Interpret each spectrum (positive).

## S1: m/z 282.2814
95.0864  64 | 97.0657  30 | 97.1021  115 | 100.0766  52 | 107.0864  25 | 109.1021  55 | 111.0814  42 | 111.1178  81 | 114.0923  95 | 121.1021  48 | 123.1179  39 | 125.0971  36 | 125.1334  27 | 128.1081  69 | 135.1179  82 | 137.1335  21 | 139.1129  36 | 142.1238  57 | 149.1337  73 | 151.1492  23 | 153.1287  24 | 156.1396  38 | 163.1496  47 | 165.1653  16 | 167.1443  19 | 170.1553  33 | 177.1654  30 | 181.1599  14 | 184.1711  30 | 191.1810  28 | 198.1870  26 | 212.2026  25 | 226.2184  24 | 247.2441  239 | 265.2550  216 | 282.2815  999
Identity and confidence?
A weak lead: FA 18:1 amide, C18H35NO, [M+H]+. (p = 0.53). Observed at 66.0 min.
Peaks: 282.2815: C18H36NO+ (precursor); 265.2550: C18H33O+ (NH3 lost); 247.2441: C18H31+ (H2O + NH3 lost); 226.2184: C14H28NO+ (C4H8 lost); 212.2026: C13H26NO+ (C5H10 lost); 198.1870: C12H24NO+ (C6H12 lost); 184.1711: C11H22NO+ (C7H14 lost); 181.1599: C12H21O+; 170.1553: C10H20NO+; 167.1443: C11H19O+; 165.1653: C12H21+; 156.1396: C9H18NO+; 153.1287: C10H17O+; 151.1492: C11H19+; 149.1337: C11H17+; 142.1238: C8H16NO+; 139.1129: C9H15O+; 137.1335: C10H17+; 135.1179: C10H15+; 128.1081: C7H14NO+; 125.1334: C9H17+; 125.0971: C8H13O+; 123.1179: C9H15+; 121.1021: C9H13+; 114.0923: C6H12NO+; 111.1178: C8H15+; 111.0814: C7H11O+; 109.1021: C8H13+; 107.0864: C8H11+; 100.0766: C5H10NO+; 97.1021: C7H13+; 97.0657: C6H9O+; 95.0864: C7H11+

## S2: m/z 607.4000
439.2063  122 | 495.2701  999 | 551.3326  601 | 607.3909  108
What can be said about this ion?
Ion C38H56O4P+, likely [M+H]+ of C38H55O4P; structure open. (p = 0.86). Observed at 66.1 min.
Peaks: 607.3909: C38H56O4P+ (precursor); 551.3326: C34H48O4P+ (C4H8 lost); 495.2701: C30H40O4P+; 439.2063: C26H32O4P+
Possible structures for C38H55O4P [M+H]+ (probability): CC(C)(C)c1ccc(OP(=O)(Oc2ccc(C(C)(C)C)cc2C(C)(C)C)Oc2ccc(C(C)(C)C)cc2C(C)(C)C)cc1 (in silico) 16%; (2-tert-butylphenyl) bis(2,4-ditert-butylphenyl) phosphate, CC(C)(C)c1ccc(OP(=O)(Oc2ccccc2C(C)(C)C)Oc2ccc(C(C)(C)C)cc2C(C)(C)C)c(C(C)(C)C)c1 4%; something else 80%

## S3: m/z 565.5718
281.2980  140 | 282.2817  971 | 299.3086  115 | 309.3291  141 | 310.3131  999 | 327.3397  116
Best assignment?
Likely N-[2-(hexadecanoylamino)ethyl]octadecanamide, CCCCCCCCCCCCCCCCCC(=O)NCCNC(=O)CCCCCCCCCCCCCCC or a close isomer (C36H72N2O2, [M+H]+). Class: Fatty Acyls. (p = 0.73). Observed at 66.4 min.
Peaks: 327.3397: C20H43N2O+; 310.3131: C20H40NO+; 309.3291: C20H41N2+; 299.3086: C18H39N2O+; 282.2817: C18H36NO+; 281.2980: C18H37N2+
Possible structures for C36H72N2O2 [M+H]+ (probability): N-[2-(hexadecanoylamino)ethyl]octadecanamide, CCCCCCCCCCCCCCCCCC(=O)NCCNC(=O)CCCCCCCCCCCCCCC 73%; something else 27%

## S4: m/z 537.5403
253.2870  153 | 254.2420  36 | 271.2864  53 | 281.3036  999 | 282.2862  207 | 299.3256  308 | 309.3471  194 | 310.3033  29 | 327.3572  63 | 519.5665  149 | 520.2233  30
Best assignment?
Best ion formula, uncertain: C34H69N2O2+. Some main peaks are unassigned, so the spectrum may be mixed. Observed at 66.5 min.

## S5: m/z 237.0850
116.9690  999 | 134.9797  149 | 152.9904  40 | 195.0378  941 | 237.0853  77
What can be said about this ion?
Likely calcium adduct ion: CaC8H21O3S+. (p = 0.93). Observed at 66.6 min.

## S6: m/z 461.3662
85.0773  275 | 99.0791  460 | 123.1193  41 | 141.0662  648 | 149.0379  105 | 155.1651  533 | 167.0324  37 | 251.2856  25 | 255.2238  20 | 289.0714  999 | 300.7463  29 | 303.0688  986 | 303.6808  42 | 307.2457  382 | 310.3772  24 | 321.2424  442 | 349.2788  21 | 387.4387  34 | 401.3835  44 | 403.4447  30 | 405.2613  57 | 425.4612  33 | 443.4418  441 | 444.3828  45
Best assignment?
Best ion formula, uncertain: C29H49O4+. A better scan would help confirm this. Some main peaks are unassigned, so the spectrum may be mixed. Observed at 66.6 min.

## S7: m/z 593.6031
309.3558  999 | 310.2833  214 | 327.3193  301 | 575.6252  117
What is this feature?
Best ion formula, uncertain: C38H77N2O2+. Some main peaks are unassigned, so the spectrum may be mixed. Observed at 66.7 min.

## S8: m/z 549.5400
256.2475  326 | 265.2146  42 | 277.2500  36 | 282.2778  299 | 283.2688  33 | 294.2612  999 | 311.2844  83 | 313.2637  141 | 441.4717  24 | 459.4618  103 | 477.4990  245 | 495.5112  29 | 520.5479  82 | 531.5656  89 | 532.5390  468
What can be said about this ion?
Ion formula C35H69N2O2+; adduct and structure open. A better scan would help confirm this. Some main peaks are unassigned, so the spectrum may be mixed. Observed at 66.7 min.

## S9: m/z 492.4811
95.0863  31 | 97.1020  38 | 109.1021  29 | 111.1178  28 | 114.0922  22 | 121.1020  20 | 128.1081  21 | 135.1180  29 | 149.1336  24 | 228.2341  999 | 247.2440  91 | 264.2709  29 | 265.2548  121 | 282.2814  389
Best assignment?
Ion C32H62NO2+, likely [M+H]+ of C32H61NO2; structure open. (p = 0.80). Observed at 66.7 min.
Peaks: 282.2814: C18H36NO+; 265.2548: C18H33O+; 247.2440: C18H31+; 228.2341: C14H30NO+
Possible structures for C32H61NO2 [M+H]+ (probability): CCCCCCCCC=CCCCCCCCC(=O)NC(=O)CCCCCCCCCCCCC (in silico) 20%; something else 80%

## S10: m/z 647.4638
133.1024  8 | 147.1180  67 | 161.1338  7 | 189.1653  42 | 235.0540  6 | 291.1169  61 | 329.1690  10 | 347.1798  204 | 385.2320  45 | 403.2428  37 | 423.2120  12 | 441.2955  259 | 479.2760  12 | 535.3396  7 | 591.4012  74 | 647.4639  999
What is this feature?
Tentatively Irgafos 168, CC(C)(C)c1ccc(OP(Oc2ccc(C(C)(C)C)cc2C(C)(C)C)Oc2ccc(C(C)(C)C)cc2C(C)(C)C)c(C(C)(C)C)c1 or a related isomer (C42H63O3P, [M+H]+). (p = 0.61). Observed at 66.8 min.
Peaks: 647.4639: C42H64O3P+ (precursor); 591.4012: C38H56O3P+ (C4H8 lost); 479.2760: C30H40O3P+; 423.2120: C26H32O3P+; 403.2428: C24H36O3P+; 347.1798: C20H28O3P+; 291.1169: C16H20O3P+; 189.1653: C14H21+; 147.1180: C11H15+
Possible structures for C42H63O3P [M+H]+ (probability): Irgafos 168, CC(C)(C)c1ccc(OP(Oc2ccc(C(C)(C)C)cc2C(C)(C)C)Oc2ccc(C(C)(C)C)cc2C(C)(C)C)c(C(C)(C)C)c1 31%; tris(3,5-ditert-butylphenyl) phosphite, CC(C)(C)c1cc(OP(Oc2cc(C(C)(C)C)cc(C(C)(C)C)c2)Oc2cc(C(C)(C)C)cc(C(C)(C)C)c2)cc(C(C)(C)C)c1 4%; something else 65%

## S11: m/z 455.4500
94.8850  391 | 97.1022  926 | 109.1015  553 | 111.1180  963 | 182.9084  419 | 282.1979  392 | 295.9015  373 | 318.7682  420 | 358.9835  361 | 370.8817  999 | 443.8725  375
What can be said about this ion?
Best ion formula, uncertain: C29H59O3+. Observed at 66.9 min.

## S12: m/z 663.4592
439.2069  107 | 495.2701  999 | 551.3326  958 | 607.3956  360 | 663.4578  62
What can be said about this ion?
Likely Tris(2,4-di-tert-butylphenyl)phosphate, CC(C)(C)c1ccc(OP(=O)(Oc2ccc(C(C)(C)C)cc2C(C)(C)C)Oc2ccc(C(C)(C)C)cc2C(C)(C)C)c(C(C)(C)C)c1 (C42H63O4P, [M+H]+). (p = 0.80). Observed at 67.1 min.
Peaks: 663.4578: C42H64O4P+ (precursor); 607.3956: C38H56O4P+ (C4H8 lost); 551.3326: C34H48O4P+; 495.2701: C30H40O4P+; 439.2069: C26H32O4P+
Possible structures for C42H63O4P [M+H]+ (probability): Tris(2,4-di-tert-butylphenyl)phosphate, CC(C)(C)c1ccc(OP(=O)(Oc2ccc(C(C)(C)C)cc2C(C)(C)C)Oc2ccc(C(C)(C)C)cc2C(C)(C)C)c(C(C)(C)C)c1 80%; tris(3,5-ditert-butylphenyl) phosphate, CC(C)(C)c1cc(OP(=O)(Oc2cc(C(C)(C)C)cc(C(C)(C)C)c2)Oc2cc(C(C)(C)C)cc(C(C)(C)C)c2)cc(C(C)(C)C)c1 4%; something else 16%

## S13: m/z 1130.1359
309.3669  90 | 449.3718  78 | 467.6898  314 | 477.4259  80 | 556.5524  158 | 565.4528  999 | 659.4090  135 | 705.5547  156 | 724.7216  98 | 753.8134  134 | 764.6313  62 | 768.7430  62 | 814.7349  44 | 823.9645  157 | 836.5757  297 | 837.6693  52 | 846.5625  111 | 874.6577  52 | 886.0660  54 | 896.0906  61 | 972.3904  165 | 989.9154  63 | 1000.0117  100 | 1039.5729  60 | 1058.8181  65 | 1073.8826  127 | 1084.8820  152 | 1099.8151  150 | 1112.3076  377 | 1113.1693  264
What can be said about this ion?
Best ion formula, uncertain: C72H145N4O4+. This ion alone may not settle the call. Some main peaks are unassigned, so the spectrum may be mixed. Observed at 67.3 min.

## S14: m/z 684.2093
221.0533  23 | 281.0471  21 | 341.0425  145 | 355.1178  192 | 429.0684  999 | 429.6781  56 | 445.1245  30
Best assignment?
Reads as siloxane background ion. A better scan would help confirm this. (p = 0.93). Observed at 67.3 min.

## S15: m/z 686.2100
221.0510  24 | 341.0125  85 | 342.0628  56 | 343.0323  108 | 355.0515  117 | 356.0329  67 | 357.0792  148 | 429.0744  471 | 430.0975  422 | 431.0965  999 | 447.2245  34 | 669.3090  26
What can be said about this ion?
Reads as siloxane background ion. A better scan would help confirm this. (p = 0.93). Observed at 67.4 min.

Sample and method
Source: Mus musculus
Instrument: LTQ Orbitrap Velos
Preparation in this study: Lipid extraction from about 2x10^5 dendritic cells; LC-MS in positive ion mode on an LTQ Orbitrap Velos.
Treatment: untreated
Material: dendritic cells
Time: 0 h
Method: lipidomics, positive mode, LTQ Orbitrap Velos
Project: Mouse dendritic cell lipidome response to wild-type West Nile virus (WNV-NY)
Keywords: omics, proteomics, West Nile virus
